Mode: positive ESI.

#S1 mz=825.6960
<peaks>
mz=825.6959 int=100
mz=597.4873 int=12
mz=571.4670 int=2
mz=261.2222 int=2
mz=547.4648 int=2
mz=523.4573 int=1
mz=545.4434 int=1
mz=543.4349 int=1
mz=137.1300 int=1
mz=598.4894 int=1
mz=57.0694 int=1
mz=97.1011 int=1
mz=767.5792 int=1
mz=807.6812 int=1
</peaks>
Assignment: Ion formula probably C53H93O6+.

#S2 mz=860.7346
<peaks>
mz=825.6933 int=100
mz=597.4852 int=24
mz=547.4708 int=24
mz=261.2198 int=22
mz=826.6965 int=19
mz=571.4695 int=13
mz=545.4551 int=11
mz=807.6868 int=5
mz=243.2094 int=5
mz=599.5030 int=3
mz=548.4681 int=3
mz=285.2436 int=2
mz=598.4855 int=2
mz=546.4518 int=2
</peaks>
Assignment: Ion formula probably C53H98NO7+.
Annotated peaks: m/z 825.6933 C53H93O6+ (H2O + NH3 lost) | m/z 807.6868 C53H91O5+ (2 H2O + NH3 lost) | m/z 571.4695 C37H63O4+ | m/z 547.4708 C35H63O4+ | m/z 545.4551 C35H61O4+ | m/z 261.2198 C18H29O+ | m/z 243.2094 C18H27+

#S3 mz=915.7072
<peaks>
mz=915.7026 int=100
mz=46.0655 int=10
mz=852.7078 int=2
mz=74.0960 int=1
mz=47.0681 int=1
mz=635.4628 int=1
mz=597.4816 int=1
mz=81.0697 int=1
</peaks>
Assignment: Ion formula probably C57H96NaO7+.

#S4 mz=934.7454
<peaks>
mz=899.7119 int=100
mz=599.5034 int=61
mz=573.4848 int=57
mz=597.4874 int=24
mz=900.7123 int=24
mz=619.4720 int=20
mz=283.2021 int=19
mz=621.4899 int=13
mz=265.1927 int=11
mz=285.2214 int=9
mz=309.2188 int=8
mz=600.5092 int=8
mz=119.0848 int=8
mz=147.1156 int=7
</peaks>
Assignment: Small ions: 119.0848 C9H11+. Formula: undetermined. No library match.

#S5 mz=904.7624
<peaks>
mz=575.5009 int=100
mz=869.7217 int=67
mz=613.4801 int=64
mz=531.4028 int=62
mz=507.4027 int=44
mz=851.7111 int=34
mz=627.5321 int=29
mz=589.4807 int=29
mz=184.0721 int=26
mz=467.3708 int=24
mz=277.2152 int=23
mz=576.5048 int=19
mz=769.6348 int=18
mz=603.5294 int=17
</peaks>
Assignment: Ion formula probably C55H102NO8+.
Annotated peaks: m/z 869.7217 C55H97O7+ (H2O + NH3 lost) | m/z 851.7111 C55H95O6+ (2 H2O + NH3 lost) | m/z 627.5321 C41H71O4+ | m/z 589.4807 C37H65O5+ | m/z 575.5009 C37H67O4+ | m/z 531.4028 C33H55O5+ | m/z 507.4027 C31H55O5+ | m/z 467.3708 C28H51O5+ | m/z 277.2152 C18H29O2+ | m/z 184.0721 C9H12O4+•

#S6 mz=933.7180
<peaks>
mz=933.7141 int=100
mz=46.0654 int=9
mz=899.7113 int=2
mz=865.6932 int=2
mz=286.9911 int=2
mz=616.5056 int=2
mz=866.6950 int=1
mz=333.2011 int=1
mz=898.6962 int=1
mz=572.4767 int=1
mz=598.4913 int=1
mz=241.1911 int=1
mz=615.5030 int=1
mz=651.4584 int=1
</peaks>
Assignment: Small ions: 46.0654 C2H8N+. Formula: undetermined. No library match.

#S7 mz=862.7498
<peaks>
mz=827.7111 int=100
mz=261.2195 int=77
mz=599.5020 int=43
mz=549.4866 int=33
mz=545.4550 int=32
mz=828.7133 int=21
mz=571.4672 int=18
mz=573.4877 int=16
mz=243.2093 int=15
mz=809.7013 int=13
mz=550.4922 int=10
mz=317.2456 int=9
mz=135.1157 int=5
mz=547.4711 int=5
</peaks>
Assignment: Likely formula C53H96O7 ([M+NH4]+, ion C53H100NO7+). (p = 0.89).
Annotated peaks: m/z 827.7111 C53H95O6+ (H2O + NH3 lost) | m/z 809.7013 C53H93O5+ (2 H2O + NH3 lost) | m/z 573.4877 C37H65O4+ | m/z 549.4866 C35H65O4+ | m/z 547.4711 C35H63O4+ | m/z 545.4550 C35H61O4+ | m/z 317.2456 C21H33O2+ | m/z 243.2093 C18H27+ | m/z 135.1157 C10H15+

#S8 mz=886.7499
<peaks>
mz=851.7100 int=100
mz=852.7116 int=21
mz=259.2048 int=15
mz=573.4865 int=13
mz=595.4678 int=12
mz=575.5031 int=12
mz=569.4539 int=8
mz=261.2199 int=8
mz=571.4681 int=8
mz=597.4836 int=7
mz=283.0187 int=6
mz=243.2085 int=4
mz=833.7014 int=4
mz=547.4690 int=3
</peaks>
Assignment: Ion formula probably C55H100NO7+.
Annotated peaks: m/z 851.7100 C55H95O6+ (H2O + NH3 lost) | m/z 575.5031 C37H67O4+ | m/z 573.4865 C37H65O4+ | m/z 569.4539 C37H61O4+ | m/z 261.2199 C18H29O+ | m/z 259.2048 C18H27O+

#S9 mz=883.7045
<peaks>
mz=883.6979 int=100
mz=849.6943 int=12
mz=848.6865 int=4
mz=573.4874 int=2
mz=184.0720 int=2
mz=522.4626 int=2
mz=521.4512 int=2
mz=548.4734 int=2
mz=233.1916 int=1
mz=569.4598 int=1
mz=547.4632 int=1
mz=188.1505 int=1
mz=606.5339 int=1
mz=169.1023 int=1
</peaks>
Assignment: Formula: undetermined. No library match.

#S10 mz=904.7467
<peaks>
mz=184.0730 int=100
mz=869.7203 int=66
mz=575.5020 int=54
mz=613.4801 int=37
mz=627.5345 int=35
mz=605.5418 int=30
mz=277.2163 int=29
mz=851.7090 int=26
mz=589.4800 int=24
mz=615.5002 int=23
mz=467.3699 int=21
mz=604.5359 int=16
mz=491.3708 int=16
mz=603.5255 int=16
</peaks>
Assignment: Formula: undetermined. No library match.

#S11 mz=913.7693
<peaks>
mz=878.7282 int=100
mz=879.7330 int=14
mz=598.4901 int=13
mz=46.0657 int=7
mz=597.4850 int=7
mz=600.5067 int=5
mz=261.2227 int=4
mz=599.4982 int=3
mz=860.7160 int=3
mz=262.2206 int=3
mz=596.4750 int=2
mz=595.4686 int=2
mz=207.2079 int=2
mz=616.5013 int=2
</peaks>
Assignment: Mass differences fit H2O + NH3 to 878.7282. Small ions: 46.0657 C2H8N+. Formula: undetermined. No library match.

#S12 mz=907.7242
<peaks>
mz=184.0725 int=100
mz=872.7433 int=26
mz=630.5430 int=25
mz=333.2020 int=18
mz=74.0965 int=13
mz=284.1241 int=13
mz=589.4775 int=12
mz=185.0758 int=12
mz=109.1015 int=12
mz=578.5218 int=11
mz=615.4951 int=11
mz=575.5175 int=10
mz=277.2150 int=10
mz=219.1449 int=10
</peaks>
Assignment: Small ions: 109.1015 C8H13+, 74.0965 C4H12N+. Formula: undetermined. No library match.

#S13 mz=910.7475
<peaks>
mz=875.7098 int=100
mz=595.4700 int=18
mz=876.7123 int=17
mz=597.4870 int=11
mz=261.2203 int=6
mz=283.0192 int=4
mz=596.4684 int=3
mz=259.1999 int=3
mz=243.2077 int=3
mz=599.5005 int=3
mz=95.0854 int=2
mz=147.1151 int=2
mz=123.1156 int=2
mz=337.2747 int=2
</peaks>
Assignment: Ion formula probably C57H100NO7+.
Annotated peaks: m/z 875.7098 C57H95O6+ (H2O + NH3 lost) | m/z 597.4870 C39H65O4+ | m/z 595.4700 C39H63O4+ | m/z 261.2203 C18H29O+

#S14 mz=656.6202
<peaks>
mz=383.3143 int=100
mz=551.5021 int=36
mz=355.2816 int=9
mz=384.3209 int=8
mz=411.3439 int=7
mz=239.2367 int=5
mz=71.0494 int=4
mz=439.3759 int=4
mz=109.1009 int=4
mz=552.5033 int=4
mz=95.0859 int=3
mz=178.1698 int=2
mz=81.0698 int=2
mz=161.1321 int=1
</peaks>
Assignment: Tentative formulas, best first: C40H82NO5+, score 0.19. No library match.

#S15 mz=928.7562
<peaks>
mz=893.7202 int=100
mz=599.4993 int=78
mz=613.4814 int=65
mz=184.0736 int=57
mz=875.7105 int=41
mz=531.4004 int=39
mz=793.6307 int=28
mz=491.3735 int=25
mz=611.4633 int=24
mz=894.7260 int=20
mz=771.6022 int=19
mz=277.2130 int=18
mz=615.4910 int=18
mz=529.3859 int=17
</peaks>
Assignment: Mass differences fit H2O + NH3 to 893.7202. Formula: undetermined. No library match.

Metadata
Species: Homo sapiens
MS platform: 6545 Q-TOF LC/MS
Dataset: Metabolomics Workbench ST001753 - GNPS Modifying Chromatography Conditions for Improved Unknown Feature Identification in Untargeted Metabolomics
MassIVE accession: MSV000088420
